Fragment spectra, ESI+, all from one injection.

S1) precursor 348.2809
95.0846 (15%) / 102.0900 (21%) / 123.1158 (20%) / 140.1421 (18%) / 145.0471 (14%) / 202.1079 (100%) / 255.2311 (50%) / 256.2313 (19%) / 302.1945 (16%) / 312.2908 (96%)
Low-mass fragments fit 123.1158 C9H15+, 95.0846 C7H11+. No confident formula. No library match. It comes off at 402 s.

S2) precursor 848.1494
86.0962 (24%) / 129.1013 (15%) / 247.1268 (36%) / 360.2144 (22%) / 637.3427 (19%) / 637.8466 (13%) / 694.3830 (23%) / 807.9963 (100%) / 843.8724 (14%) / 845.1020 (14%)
Low-mass fragments fit 86.0962 C5H12N+. Possible markers: 86.0962 (leucine or isoleucine immonium). No confident formula. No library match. It comes off at 340 s.

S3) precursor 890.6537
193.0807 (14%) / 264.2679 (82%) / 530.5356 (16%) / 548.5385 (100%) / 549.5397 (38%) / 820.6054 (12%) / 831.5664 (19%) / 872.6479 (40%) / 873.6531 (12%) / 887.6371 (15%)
Probably Hex2Cer 36:1;O2, C48H91NO13, as [M+H]+. It comes off at 743 s.
Annotated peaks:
264.2679 C18H34N+
548.5385 C36H70NO2+
820.6054 C48H84O10+•

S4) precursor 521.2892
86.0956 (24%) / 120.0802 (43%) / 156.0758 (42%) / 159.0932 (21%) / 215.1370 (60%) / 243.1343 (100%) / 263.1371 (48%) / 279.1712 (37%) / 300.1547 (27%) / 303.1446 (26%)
Low-mass fragments fit 156.0758 C6H10N3O2+, 120.0802 C8H10N+, 86.0956 C5H12N+. Possible markers: 120.0802 (phenylalanine immonium), 86.0956 (leucine or isoleucine immonium). No confident formula. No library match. It comes off at 251 s.

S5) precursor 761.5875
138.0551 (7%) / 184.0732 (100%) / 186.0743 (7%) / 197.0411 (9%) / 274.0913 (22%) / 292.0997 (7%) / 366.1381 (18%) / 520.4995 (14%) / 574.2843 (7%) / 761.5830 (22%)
Best ion formula, uncertain: C42H83NO8P+. What was isolated is the M+1 isotope of that ion. It comes off at 360 s.

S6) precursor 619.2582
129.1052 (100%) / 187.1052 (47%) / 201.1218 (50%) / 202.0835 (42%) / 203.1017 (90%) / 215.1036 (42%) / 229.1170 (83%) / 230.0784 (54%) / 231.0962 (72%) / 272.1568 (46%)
No confident formula. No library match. It comes off at 181 s.

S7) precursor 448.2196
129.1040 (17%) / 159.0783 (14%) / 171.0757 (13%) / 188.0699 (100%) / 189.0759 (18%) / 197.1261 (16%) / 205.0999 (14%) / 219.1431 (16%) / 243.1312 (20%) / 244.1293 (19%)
Low-mass fragments fit 171.0757 C7H11N2O3+. No confident formula. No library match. It comes off at 161 s.

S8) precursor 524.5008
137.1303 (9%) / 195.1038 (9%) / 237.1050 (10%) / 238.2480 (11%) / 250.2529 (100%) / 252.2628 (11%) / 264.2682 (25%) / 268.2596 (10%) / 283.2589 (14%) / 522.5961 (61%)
A weak lead: Cer 33:1;O2, C33H65NO3, [M+H]+. It comes off at 722 s.
Annotated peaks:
250.2529 C17H32N+
264.2682 C18H34N+

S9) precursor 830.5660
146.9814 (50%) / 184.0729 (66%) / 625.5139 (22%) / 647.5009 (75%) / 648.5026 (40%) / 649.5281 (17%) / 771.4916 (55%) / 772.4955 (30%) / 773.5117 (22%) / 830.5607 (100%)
Probably PC 38:5, C46H82NO8P, as [M+Na]+. It comes off at 724 s.
Annotated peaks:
146.9814 C2H5NaO4P+
771.4916 C43H73NaO8P+ loss of C3H9N
772.4955 C43H74NaO8P+•
830.5607 C46H82NNaO8P+ precursor

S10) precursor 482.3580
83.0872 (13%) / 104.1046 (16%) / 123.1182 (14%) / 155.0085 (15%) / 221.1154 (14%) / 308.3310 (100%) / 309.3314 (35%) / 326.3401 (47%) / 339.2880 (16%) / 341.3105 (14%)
A weak lead: LPC O-16:0, C24H52NO6P, [M+H]+. This scan alone may not settle the call. It comes off at 477 s.
Annotated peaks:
308.3310 C21H42N+
326.3401 C21H44NO+
339.2880 C21H39O3+

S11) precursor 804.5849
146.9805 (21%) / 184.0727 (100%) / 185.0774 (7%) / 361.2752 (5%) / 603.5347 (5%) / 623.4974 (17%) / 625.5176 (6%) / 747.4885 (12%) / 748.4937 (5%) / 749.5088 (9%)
C47H83NO7P+; most likely C47H82NO7P as [M+H]+. No structure assigned. Likely class: Glycerophospholipids. It comes off at 565 s.
Annotated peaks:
603.5347 C39H71O4+
623.4974 C34H72O7P+

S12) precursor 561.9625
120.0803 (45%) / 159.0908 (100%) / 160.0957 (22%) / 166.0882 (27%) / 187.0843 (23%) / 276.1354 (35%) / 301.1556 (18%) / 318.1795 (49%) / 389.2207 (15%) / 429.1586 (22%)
Low-mass fragments fit 159.0908 C10H11N2+, 120.0803 C8H10N+. Possible markers: 159.0908 (tryptophan immonium), 120.0803 (phenylalanine immonium). No confident formula. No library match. It comes off at 276 s.

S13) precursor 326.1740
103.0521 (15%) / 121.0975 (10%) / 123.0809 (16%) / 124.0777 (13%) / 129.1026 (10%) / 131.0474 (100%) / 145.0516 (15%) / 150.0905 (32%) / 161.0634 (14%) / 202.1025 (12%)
C20H24NO3+; most likely C20H23NO3 as [M+H]+. No structure assigned. Some main peaks are unassigned, so the spectrum may be mixed. It comes off at 389 s.

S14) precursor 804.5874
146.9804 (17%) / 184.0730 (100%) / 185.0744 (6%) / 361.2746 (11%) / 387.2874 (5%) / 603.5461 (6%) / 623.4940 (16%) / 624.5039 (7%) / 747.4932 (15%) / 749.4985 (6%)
Best ion formula, uncertain: C47H83NO7P+. Likely class: Glycerophospholipids. This scan alone may not settle the call. It comes off at 520 s.
Annotated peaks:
361.2746 C26H35N+•
387.2874 C25H39O3+

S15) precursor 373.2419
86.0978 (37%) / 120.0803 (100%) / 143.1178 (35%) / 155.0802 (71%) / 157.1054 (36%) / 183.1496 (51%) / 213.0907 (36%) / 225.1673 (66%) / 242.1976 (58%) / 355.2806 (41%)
Low-mass fragments fit 143.1178 C7H15N2O+, 120.0803 C8H10N+. Possible markers: 120.0803 (phenylalanine immonium). No confident formula. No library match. It comes off at 215 s.

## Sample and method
Sample origin: Homo sapiens
Acquired on: maXis
Study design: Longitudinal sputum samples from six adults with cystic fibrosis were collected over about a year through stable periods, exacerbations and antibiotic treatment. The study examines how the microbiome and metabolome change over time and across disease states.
Material: sputum
Method: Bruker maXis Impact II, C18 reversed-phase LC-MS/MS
Clinical group: cystic fibrosis
Extract: ethyl acetate and methanol
Title: Longitudinal CF Sputum Samples
MassIVE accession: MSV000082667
